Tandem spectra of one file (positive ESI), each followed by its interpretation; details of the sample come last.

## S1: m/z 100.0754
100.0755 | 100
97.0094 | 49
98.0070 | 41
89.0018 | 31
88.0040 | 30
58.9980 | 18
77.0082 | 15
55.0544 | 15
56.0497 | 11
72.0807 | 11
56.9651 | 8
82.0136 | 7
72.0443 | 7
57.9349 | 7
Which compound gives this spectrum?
The ion is C5H10NO+. Eluted at 1127 s.

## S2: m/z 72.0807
72.0807 | 100 C4H10N+ (precursor)
55.0545 | 68 C4H7+
57.0575 | 25
56.0497 | 3 C3H6N+
Best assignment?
C4H10N+; most likely C4H9N as [M+H]+. No structure assigned. Eluted at 1131 s.
Chance of each structure: Pyrrolidine, C1CCNC1 as [M+H]+ 0.25; 1-amino-2-methylpropan-2-ol, CC(C)(O)CN as [M+H-H2O]+ 0.05; something else 0.70

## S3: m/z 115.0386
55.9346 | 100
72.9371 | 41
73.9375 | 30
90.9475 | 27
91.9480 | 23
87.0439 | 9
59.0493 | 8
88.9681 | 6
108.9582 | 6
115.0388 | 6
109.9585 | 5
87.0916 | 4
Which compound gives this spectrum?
The ion is C5H7O3+. Possibly formed in the source. Some main peaks are unassigned, so the spectrum may be mixed. Eluted at 1130 s.

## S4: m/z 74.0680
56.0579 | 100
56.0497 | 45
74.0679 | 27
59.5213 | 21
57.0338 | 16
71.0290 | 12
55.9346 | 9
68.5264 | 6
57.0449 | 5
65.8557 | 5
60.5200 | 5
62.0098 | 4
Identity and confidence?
The ion is C4H9O+. The selected precursor is its M+1 isotope peak. Eluted at 1132 s.

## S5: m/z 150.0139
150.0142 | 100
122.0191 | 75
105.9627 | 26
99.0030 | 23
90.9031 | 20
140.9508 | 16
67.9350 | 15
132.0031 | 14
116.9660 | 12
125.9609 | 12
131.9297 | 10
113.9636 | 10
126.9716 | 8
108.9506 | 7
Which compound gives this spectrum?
Likely inorganic or metal-containing ion. A better scan would help confirm this. Eluted at 1128 s.

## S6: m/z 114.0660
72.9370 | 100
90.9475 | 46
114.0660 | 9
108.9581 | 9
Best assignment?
Ion formula probably C4H8N3O+. This spectrum alone may not be enough to confirm it. Some main peaks are unassigned, so the spectrum may be mixed. Eluted at 1129 s.

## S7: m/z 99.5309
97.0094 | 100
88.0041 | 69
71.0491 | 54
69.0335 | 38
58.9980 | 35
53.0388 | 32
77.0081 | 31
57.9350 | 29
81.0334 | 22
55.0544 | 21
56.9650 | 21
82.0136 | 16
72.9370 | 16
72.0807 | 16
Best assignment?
No formula scored well. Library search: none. Eluted at 1135 s.

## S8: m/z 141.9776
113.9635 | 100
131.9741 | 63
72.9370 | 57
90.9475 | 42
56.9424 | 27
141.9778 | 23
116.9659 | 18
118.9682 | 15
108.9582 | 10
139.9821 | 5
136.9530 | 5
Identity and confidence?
Likely inorganic or metal-containing ion. Eluted at 1127 s.

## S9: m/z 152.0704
152.0705 | 100 C8H10NO2+ (precursor)
110.0600 | 48 C6H8NO+
107.9598 | 6
92.9004 | 3
134.0599 | 3 C8H8NO+
124.0869 | 2
108.0444 | 2 C6H6NO+
107.0492 | 2 C7H7O+
133.9274 | 2
Identity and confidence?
Likely Acetaminophen, CC(=O)Nc1ccc(O)cc1 or a close isomer (C8H9NO2, [M+H]+). Eluted at 1140 s.
Chance of each structure for C8H9NO2 [M+H]+: Acetaminophen, CC(=O)Nc1ccc(O)cc1 0.44; something else 0.56

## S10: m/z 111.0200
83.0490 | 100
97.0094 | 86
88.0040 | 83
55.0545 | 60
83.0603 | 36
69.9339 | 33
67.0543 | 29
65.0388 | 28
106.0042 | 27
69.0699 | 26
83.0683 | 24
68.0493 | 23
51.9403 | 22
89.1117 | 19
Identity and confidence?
Ion formula probably C4H8KO+. This ion alone may not settle the call. Eluted at 1142 s.

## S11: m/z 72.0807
72.0807 | 100 C4H10N+ (precursor)
55.0545 | 68 C4H7+
57.0576 | 24
What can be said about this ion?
C4H10N+; most likely C4H9N as [M+H]+. No structure assigned. Eluted at 1138 s.
Chance of each structure: Pyrrolidine, C1CCNC1 as [M+H]+ 0.12; 1-amino-2-methylpropan-2-ol, CC(C)(O)CN as [M+H-H2O]+ 0.05; something else 0.83

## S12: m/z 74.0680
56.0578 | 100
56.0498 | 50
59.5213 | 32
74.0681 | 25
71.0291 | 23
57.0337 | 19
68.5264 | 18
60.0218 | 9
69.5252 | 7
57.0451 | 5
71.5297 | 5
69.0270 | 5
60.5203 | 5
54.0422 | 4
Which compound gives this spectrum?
The ion is C4H9O+. The selected precursor is its M+1 isotope peak. Eluted at 1126 s.

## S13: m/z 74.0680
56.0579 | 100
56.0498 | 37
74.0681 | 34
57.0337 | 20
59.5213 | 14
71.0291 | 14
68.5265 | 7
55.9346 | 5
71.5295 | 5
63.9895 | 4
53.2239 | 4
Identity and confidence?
The ion is C4H9O+. The selected precursor is its M+1 isotope peak. Eluted at 1139 s.

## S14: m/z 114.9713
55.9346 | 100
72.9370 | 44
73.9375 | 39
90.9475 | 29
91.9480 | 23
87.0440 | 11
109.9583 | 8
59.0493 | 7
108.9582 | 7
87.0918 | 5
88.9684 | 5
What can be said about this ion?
Likely inorganic or metal-containing ion. Eluted at 1126 s.

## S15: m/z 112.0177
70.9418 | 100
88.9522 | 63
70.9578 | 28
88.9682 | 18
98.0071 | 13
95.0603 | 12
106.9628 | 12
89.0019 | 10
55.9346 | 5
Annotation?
Likely inorganic or metal-containing ion. A better scan would help confirm this. Eluted at 1126 s.

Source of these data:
Sample origin: Homo sapiens
This injection: material: vaginal fluid; method: LC-MS/MS positive, data-dependent MS2 setting IE2
Title: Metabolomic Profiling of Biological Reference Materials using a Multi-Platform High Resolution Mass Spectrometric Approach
